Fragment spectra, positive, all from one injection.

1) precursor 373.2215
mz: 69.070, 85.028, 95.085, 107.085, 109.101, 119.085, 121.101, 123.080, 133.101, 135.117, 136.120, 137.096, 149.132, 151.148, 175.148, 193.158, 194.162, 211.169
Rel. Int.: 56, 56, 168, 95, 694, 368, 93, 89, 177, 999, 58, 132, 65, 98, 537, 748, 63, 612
ion: C5H9+, C4H5O2+, C7H11+, C8H11+, C8H13+, C9H11+, C9H13+, C8H11O+, C10H13+, C10H15+, -, C9H13O+, C11H17+, C11H19+, C13H19+, C13H21O+, -, C13H23O2+
Assignment: Likely formula C19H32O7 ([M+H]+, ion C19H33O7+). Likely class: Fatty Acyls. Retention 199 s.
Candidates for C19H32O7 [M+H]+, with the chance of each: CC1=CC(=O)CC(C)(C)C1CCC(C)OC1OC(CO)C(O)C(O)C1O (0.12) | not listed (0.88)

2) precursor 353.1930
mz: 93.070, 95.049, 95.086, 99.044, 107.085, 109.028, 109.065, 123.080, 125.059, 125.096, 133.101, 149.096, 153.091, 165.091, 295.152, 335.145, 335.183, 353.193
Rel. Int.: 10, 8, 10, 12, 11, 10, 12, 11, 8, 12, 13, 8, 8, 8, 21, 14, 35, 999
ion: C7H9+, C6H7O+, C7H11+, C5H7O2+, C8H11+, C6H5O2+, C7H9O+, C8H11O+, C7H9O2+, C8H13O+, C10H13+, C10H13O+, C9H13O2+, C10H13O2+, C14H24NaO5+ (loss of C3H6O), -, C17H28NaO5+ (loss of H2O), C17H30NaO6+ precursor
Assignment: Best ion formula, uncertain: C17H30NaO6+. Retention 199 s.

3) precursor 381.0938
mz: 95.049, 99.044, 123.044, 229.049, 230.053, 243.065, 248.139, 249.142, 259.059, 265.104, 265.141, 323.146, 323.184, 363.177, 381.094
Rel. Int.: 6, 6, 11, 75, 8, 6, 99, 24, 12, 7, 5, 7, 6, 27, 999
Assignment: The ion is C19H18NaO7+. This ion alone may not settle the call. Retention 204 s.

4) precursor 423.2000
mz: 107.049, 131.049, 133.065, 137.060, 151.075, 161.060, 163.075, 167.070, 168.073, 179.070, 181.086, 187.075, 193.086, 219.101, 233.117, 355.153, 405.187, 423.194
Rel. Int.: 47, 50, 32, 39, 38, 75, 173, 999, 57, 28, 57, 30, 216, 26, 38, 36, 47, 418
ion: C7H7O+, C9H7O+, -, -, -, C10H9O2+, C10H11O2+, C9H11O3+, -, -, C10H13O3+, -, C11H13O3+, -, -, -, -, -
Assignment: Tentatively 5,5'-Dimethoxysecoisolariciresinol, COc1cc(CC(CO)C(CO)Cc2cc(OC)c(O)c(OC)c2)cc(OC)c1O (C22H30O8, [M+H]+). Likely class: Dibenzylbutane lignans. Retention 203 s.
Candidates for C22H30O8 [M+H]+, with the chance of each: 5,5'-Dimethoxysecoisolariciresinol, COc1cc(CC(CO)C(CO)Cc2cc(OC)c(O)c(OC)c2)cc(OC)c1O (0.56) | COc1cc(CC(O)C(O)CC(O)CCc2cc(OC)c(O)c(OC)c2)ccc1O (0.04) | not listed (0.40)

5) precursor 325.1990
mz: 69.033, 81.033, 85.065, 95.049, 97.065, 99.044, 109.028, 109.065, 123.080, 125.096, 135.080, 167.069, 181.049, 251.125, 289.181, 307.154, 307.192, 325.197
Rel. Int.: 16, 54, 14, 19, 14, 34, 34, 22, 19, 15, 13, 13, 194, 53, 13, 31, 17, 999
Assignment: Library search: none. No formula scored well. Fragments with one fitting formula: 135.080 C9H11O+, 125.096 C8H13O+, 123.080 C8H11O+, 109.065 C7H9O+, 109.028 C6H5O2+, 99.044 C5H7O2+, 97.065 C6H9O+, 95.049 C6H7O+, 85.065 C5H9O+, 81.033 C5H5O+, 69.033 C4H5O+. Retention 197 s.

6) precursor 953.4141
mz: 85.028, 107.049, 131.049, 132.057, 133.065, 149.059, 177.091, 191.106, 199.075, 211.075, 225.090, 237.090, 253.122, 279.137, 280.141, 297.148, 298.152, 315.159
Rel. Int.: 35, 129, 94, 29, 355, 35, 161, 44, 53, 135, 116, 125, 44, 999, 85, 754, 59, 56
ion: -, C7H7O+, C9H7O+, -, C9H9O+, -, C11H13O2+, C12H15O2+, C13H11O2+, C14H11O2+, C15H13O2+, C16H13O2+, C17H17O2+, C19H19O2+, -, C19H21O3+, -, C19H23O4+
Assignment: Best ion formula, uncertain: C50H65O18+. Retention 197 s.
Candidates for C25H32O9 [2M+H]+, with the chance of each: OCC1OC(OC2CCc3ccc(O)c(c3)-c3cc(ccc3O)CCC(O)C2)C(O)C(O)C1O (0.24) | not listed (0.76)

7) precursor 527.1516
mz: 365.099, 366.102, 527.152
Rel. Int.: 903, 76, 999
ion: C19H18NaO6+, -, C25H28NaO11+ precursor
Assignment: Best ion formula, uncertain: C25H28NaO11+. Retention 196 s.

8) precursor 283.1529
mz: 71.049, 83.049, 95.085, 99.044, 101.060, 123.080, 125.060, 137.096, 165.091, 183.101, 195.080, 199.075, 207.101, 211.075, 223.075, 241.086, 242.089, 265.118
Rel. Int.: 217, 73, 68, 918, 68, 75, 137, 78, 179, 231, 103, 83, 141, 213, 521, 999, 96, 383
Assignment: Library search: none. No formula scored well. Fragments with one fitting formula: 165.091 C10H13O2+, 137.096 C9H13O+, 125.060 C7H9O2+, 123.080 C8H11O+, 101.060 C5H9O2+, 99.044 C5H7O2+, 95.085 C7H11+, 83.049 C5H7O+, 71.049 C4H7O+. Retention 205 s.

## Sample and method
MS platform: Q Exactive
Run details: method: C18 positive ESI Q Exactive Plus; run type: blank
Title: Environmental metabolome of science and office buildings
